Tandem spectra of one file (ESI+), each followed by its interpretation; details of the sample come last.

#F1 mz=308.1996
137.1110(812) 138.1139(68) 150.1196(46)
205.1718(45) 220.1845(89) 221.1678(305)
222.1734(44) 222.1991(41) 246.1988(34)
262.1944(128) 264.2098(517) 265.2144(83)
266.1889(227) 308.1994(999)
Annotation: Precursor loses C2H2O to 266.1889, CO2 to 264.2098, CH2O2 to 262.1944. C16H26N3O3+; most likely C16H25N3O3 as [M+H]+. No structure assigned. A better scan would help confirm this. Confidence 0.76. It comes off at 150 s.

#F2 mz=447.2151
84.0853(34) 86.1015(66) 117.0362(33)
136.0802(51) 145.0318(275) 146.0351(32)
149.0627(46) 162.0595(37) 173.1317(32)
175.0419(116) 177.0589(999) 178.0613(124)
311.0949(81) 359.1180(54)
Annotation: Tentative formulas, best first: C20H35N2O7S+ (score 0.15, explains 79%). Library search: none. It comes off at 173 s.

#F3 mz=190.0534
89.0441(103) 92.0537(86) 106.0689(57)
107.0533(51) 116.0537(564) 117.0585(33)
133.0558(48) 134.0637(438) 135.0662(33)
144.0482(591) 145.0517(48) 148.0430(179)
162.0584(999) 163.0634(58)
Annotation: Likely metal adduct ion. Confidence 0.68. It comes off at 160 s.

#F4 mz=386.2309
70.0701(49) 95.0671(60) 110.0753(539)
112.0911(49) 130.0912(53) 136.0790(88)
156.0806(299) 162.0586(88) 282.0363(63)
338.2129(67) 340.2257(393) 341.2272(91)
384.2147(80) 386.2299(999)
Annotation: Precursor loses CH2O2 to 340.2257. Best ion formula, uncertain: C18H32N3O6+. A better scan would help confirm this. It comes off at 168 s.

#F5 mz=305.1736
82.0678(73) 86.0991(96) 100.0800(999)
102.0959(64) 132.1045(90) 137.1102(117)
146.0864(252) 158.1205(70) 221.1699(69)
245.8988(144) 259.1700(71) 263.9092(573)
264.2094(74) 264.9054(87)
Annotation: Best ion formula, uncertain: C13H25N2O6+. A better scan would help confirm this. Some main peaks are unassigned, so the spectrum may be mixed. It comes off at 137 s.

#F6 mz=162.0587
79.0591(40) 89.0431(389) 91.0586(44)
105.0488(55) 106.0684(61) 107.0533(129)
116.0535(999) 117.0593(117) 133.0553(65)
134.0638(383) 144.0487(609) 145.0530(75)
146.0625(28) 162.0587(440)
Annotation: Precursor loses H2O to 144.0487, CO to 134.0638, CH2O2 to 116.0535. Best ion formula, uncertain: C6H12NO2S+. A better scan would help confirm this. Confidence 0.90. It comes off at 160 s.

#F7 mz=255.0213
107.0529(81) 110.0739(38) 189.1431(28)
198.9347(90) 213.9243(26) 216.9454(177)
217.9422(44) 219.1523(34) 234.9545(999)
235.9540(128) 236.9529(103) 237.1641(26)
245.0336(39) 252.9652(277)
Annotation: Likely inorganic or metal-containing ion. Confidence 0.80. It comes off at 145 s.

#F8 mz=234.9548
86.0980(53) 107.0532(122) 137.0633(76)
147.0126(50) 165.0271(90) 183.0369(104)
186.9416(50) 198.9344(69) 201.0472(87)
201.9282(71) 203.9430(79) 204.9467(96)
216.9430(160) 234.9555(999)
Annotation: Likely inorganic or metal-containing ion. A better scan would help confirm this. Confidence 0.74. It comes off at 145 s.

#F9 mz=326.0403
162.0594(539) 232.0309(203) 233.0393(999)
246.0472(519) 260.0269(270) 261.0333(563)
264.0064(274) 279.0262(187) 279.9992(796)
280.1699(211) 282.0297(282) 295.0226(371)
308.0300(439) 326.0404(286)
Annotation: Precursor loses H2O to 308.0300, C2H6O to 279.9992. Fragment formulas: 308.0300 C11H10N5O2S2+, 279.9992 C9H6N5O2S2+. Likely Urothion, CSc1c(C(O)CO)sc2nc3nc(N)[nH]c(=O)c3nc12 (C11H11N5O3S2, [M+H]+). Confidence 0.80. It comes off at 164 s.
Chance of each structure for C11H11N5O3S2 [M+H]+: Urothion, CSc1c(C(O)CO)sc2nc3nc(N)[nH]c(=O)c3nc12 0.80; other 0.20

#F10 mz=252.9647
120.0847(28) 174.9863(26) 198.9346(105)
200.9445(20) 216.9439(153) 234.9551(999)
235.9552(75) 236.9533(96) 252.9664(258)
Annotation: Likely inorganic or metal-containing ion. Confidence 0.80. It comes off at 133 s.

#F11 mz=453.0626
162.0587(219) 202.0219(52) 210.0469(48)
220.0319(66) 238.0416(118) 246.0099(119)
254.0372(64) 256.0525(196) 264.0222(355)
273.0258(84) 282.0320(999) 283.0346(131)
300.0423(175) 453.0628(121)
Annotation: Tentative formulas, best first: C18H17N2O10S+ (score 0.20, explains 98%). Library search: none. It comes off at 162 s.

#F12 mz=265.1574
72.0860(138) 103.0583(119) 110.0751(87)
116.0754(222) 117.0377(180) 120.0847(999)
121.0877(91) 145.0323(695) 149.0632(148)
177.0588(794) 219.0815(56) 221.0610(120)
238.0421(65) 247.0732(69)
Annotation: C14H21N2O3+; most likely C14H20N2O3 as [M+H]+. No structure assigned. Some main peaks are unassigned, so the spectrum may be mixed. It comes off at 170 s.

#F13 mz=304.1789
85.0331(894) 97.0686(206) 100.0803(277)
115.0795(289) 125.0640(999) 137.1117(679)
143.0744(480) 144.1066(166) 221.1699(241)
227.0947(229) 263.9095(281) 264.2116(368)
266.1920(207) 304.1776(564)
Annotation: Ion formula C14H26NO6+; adduct and structure open. Some main peaks are unassigned, so the spectrum may be mixed. It comes off at 146 s.

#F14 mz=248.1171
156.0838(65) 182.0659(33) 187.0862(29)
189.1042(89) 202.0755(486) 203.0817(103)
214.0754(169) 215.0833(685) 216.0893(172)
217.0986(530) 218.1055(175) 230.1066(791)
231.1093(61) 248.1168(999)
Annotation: Precursor loses H2O to 230.1066, CH2O to 218.1055, C2H6O to 202.0755. No confident formula. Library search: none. It comes off at 151 s.

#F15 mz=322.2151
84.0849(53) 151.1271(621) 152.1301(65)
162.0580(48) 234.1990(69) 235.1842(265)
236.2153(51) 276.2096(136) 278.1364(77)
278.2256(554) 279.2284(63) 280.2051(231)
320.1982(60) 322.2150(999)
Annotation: Precursor loses C2H2O to 280.2051, CO2 to 278.2256, CH2O2 to 276.2096. Tentative formulas, best first: C15H33NO4P+ (score 0.14, explains 71%). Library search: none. It comes off at 169 s.

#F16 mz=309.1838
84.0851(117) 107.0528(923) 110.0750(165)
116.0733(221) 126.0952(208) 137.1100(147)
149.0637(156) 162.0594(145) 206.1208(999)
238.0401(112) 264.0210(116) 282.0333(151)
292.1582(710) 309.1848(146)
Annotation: Precursor loses NH3 to 292.1582. Best ion formula, uncertain: C16H25N2O4+. A better scan would help confirm this. It comes off at 168 s.

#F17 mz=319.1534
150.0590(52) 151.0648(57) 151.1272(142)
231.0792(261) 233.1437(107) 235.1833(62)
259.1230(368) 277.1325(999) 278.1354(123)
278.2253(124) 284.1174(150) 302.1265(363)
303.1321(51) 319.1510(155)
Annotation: Precursor loses NH3 to 302.1265, H2O + NH3 to 284.1174. Main product ions: 302.1265 C14H16N5O3+, 277.1325 C13H17N4O3+, 259.1230 C13H15N4O2+. Best ion formula, uncertain: C14H19N6O3+. Confidence 0.77. It comes off at 170 s.

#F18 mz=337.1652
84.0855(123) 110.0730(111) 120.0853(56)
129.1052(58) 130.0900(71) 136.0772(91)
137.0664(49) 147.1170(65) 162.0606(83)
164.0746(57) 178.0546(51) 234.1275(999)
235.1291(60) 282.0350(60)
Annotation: Best ion formula, uncertain: C14H21N6O4+. Another ion of the same compound would help confirm this. Confidence 0.64. It comes off at 172 s.

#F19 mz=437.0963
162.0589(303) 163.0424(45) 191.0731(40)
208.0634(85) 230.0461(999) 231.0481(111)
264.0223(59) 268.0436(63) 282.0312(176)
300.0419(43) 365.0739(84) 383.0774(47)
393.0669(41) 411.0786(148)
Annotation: Fragments: 411.0786 C18H16N2NaO8+, 365.0739 C17H14N2NaO6+, 208.0634 C10H10NO4+. Best ion formula, uncertain: C20H18N2NaO8+. Confidence 0.87. It comes off at 167 s.

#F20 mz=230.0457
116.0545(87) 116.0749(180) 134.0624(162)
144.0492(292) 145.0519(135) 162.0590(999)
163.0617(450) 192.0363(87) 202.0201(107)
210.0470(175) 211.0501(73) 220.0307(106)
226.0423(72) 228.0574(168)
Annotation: C7H13NNaO4S+; most likely C7H13NO4S as [M+Na]+. No structure assigned. Class: Carboxylic acids and derivatives. Another ion of the same compound would help confirm this. Confidence 0.78. It comes off at 158 s.

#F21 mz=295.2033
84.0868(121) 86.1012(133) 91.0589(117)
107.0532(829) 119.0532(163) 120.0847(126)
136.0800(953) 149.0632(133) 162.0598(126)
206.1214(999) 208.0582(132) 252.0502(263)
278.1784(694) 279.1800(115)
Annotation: Precursor loses NH3 to 278.1784. No confident formula. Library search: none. It comes off at 170 s.

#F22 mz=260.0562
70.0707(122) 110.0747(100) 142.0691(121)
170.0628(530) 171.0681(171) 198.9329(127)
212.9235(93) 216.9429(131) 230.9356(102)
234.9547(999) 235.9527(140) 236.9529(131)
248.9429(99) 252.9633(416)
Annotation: Reads as iron adduct ion (FeC7H19NO4Na+). Confidence 0.61. It comes off at 153 s.

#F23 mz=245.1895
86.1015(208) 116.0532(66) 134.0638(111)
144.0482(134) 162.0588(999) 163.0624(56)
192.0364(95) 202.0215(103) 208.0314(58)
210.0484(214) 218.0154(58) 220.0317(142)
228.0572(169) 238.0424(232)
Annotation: Best ion formula, uncertain: C12H25N2O3+. A better scan would help confirm this. Some main peaks are unassigned, so the spectrum may be mixed. It comes off at 166 s.

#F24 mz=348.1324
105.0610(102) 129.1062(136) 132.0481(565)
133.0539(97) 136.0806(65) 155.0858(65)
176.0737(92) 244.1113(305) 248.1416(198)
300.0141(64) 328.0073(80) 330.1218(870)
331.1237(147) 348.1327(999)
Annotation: Precursor loses H2O to 330.1218. No confident formula. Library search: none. It comes off at 177 s.

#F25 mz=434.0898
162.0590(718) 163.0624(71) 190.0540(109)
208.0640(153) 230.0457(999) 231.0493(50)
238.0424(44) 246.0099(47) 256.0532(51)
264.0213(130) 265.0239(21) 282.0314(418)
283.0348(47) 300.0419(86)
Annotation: Tentative formulas, best first: C15H20N3O10S+ (score 0.17, explains 98%); C20H20NO8S+ (score 0.09, explains 98%). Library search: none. It comes off at 164 s.

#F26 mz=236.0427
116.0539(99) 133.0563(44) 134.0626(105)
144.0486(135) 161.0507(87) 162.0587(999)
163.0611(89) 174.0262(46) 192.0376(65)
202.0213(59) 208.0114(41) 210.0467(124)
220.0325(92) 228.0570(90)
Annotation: Tentative formulas, best first: C8H14NO3S2+ (score 0.29, explains 56%). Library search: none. It comes off at 158 s.

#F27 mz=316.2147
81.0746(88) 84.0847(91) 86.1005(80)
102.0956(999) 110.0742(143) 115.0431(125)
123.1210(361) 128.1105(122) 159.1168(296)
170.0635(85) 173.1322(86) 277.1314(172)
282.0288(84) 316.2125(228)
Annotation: Ion formula C16H30NO5+; adduct and structure open. A better scan would help confirm this. Some main peaks are unassigned, so the spectrum may be mixed. It comes off at 176 s.

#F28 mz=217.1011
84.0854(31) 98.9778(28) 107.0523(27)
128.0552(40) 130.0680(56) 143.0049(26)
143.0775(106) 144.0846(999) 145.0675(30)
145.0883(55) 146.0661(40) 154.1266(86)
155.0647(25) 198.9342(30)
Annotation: Tentative formulas, best first: C9H17N2O2S+ (score 0.72, explains 74%). If right, neutral C9H16N2O2S, [M+H]+. Under C9H17N2O2S+: main product ions: 144.0846 C7H14NS+, 130.0680 C6H12NS+. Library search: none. It comes off at 151 s.

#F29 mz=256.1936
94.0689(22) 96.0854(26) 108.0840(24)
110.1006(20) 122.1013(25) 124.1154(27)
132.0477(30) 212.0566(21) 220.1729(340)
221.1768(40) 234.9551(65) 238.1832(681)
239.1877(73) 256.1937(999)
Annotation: Precursor loses H2O to 238.1832, 2 H2O to 220.1729. C14H26NO3+; most likely C14H25NO3 as [M+H]+. No structure assigned. A better scan would help confirm this. Confidence 0.87. It comes off at 176 s.

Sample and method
Source: Mus musculus
Mass spectrometer: impact
Infection phase: post
Method: LC-MS C18 positive ESI, maXis Impact
Time: day 24 post-infection
Health: Chagas disease (infected)
Material: feces
Latitude and longitude as deposited: 32.84 N, 117.26 W
Treatment: Trypanosoma cruzi infection (CL+Luc)
Extract: 50% methanol
Accession: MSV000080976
